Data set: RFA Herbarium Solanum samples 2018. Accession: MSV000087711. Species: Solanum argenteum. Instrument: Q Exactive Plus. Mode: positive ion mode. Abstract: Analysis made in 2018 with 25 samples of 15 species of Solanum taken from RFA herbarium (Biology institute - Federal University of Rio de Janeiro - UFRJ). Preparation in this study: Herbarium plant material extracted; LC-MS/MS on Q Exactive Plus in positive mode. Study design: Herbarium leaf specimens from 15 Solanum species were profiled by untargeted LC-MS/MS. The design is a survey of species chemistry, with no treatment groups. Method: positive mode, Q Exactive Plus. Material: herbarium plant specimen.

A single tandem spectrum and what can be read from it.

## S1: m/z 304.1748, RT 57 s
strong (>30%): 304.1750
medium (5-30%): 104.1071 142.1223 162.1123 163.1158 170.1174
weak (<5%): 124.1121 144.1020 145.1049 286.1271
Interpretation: Losses from the precursor: C6H10O5 to 142.1223, C6H12O6 to 124.1121. By mass alone: 170.1174 C9H16NO2+, 162.1123 C7H16NO3+, 144.1020 C7H14NO2+, 142.1223 C8H16NO+, 124.1121 C8H14N+, 104.1071 C5H14NO+. No confident formula. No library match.
